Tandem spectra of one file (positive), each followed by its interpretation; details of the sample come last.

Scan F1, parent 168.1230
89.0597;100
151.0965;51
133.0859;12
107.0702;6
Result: Likely Triethylene glycol, OCCOCCOCCO (C6H14O4, [M+NH4]+). Class: Organooxygen compounds. Elutes at 0.4 min.
Candidates for C6H14O4 [M+NH4]+, with the chance of each: Triethylene glycol, OCCOCCOCCO: 0.81; none of these: 0.19
Assigned peaks: 89.0597 C4H9O2+ (loss of C2H9NO2); 107.0702 C4H11O3+ (loss of C2H7NO); 133.0859 C6H13O3+ (loss of H2O + NH3); 151.0965 C6H15O4+ (loss of NH3)

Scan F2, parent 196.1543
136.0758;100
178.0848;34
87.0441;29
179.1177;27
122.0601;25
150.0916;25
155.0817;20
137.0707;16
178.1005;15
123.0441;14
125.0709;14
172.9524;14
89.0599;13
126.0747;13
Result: Formula: undetermined. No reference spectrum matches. Elutes at 0.4 min.

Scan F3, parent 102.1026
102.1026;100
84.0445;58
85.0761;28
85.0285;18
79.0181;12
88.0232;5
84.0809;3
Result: Ion C4H12N3+, likely [M+H]+ of C4H11N3; structure open. Elutes at 0.5 min.

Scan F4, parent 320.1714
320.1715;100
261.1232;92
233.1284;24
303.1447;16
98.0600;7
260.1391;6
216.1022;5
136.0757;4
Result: [M+H]+ of C15H21N5O3; probably N=C(N)NCCCC1NC(=O)C(Cc2ccc(O)cc2)NC1=O or a near isomer. Class: Carboxylic acids and derivatives. Elutes at 0.5 min.
Candidates for C15H21N5O3 [M+H]+, with the chance of each: N=C(N)NCCCC1NC(=O)C(Cc2ccc(O)cc2)NC1=O: 0.72; none of these: 0.28
Assigned peaks: 98.0600 C5H8NO+; 136.0757 C8H10NO+; 216.1022 C13H14NO2+; 233.1284 C13H17N2O2+ (loss of C2H5N3O); 260.1391 C14H18N3O2+ (loss of CH4N2O); 261.1232 C14H17N2O3+ (loss of CH5N3); 303.1447 C15H19N4O3+ (loss of NH3); 320.1715 C15H22N5O3+ (precursor)

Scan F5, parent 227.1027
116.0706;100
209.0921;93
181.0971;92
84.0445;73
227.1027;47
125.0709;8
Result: [M+H]+ of C10H14N2O4; a weak lead is PyroGlu-Pro, O=C1CCC(C(=O)N2CCCC2C(=O)O)N1 or something close to it. Class: Carboxylic acids and derivatives. Elutes at 0.5 min.
Candidates for C10H14N2O4 [M+H]+, with the chance of each: PyroGlu-Pro, O=C1CCC(C(=O)N2CCCC2C(=O)O)N1: 0.53; CC1=NC(C(=O)N2CCCC2C(=O)O)CO1: 0.05; Cyclo(Pro-Glu), O=C(O)CCC1NC(=O)C2CCCN2C1=O: 0.03; none of these: 0.39
Assigned peaks: 84.0445 C4H6NO+; 116.0706 C5H10NO2+; 125.0709 C6H9N2O+; 181.0971 C9H13N2O2+ (loss of CH2O2); 209.0921 C10H13N2O3+ (loss of H2O); 227.1027 C10H15N2O4+ (precursor)

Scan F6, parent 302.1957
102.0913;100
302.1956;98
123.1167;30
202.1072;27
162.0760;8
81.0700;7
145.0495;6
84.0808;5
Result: Tentatively CC1(C)CC(OC(=O)CCC(=O)O)CC(C)(C)N1CCO (C15H27NO5, [M+H]+). Elutes at 0.5 min.
Candidates for C15H27NO5 [M+H]+, with the chance of each: CC1(C)CC(OC(=O)CCC(=O)O)CC(C)(C)N1CCO: 0.54; CC1(C)CC(O)CC(C)(C)N1CCOC(=O)CCC(=O)O: 0.07; CCON1C(C)(C)CC(OC(=O)CCC(=O)O)CC1(C)C: 0.03; none of these: 0.36
Assigned peaks: 81.0700 C6H9+; 84.0808 C5H10N+; 102.0913 C5H12NO+; 123.1167 C9H15+; 145.0495 C6H9O4+; 162.0760 C6H12NO4+; 202.1072 C9H16NO4+; 302.1956 C15H28NO5+ (precursor)

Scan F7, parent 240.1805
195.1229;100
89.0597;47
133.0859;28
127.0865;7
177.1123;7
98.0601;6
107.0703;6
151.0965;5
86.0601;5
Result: [M+NH4]+ of C10H22O5; a weak lead is 3,6,9,12-Tetraoxatetradecan-1-ol, CCOCCOCCOCCOCCO or something close to it. Elutes at 0.5 min.
Candidates for C10H22O5 [M+NH4]+, with the chance of each: 3,6,9,12-Tetraoxatetradecan-1-ol, CCOCCOCCOCCOCCO: 0.41; none of these: 0.59
Assigned peaks: 89.0597 C4H9O2+; 107.0703 C4H11O3+; 151.0965 C6H15O4+ (loss of C4H11NO); 177.1123 C8H17O4+ (loss of C2H9NO); 195.1229 C8H19O5+ (loss of C2H7N)

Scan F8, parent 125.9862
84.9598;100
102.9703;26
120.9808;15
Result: Likely calcium adduct ion: CaC3H4NO2+. Elutes at 0.6 min.

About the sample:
Organism or sample type: Homo sapiens
Acquired on: Q Exactive
Preparation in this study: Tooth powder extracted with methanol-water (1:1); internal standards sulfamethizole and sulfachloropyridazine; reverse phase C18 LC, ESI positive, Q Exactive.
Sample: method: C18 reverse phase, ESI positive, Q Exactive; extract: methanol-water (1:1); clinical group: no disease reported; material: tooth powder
Dataset: phase2 1000 teeth
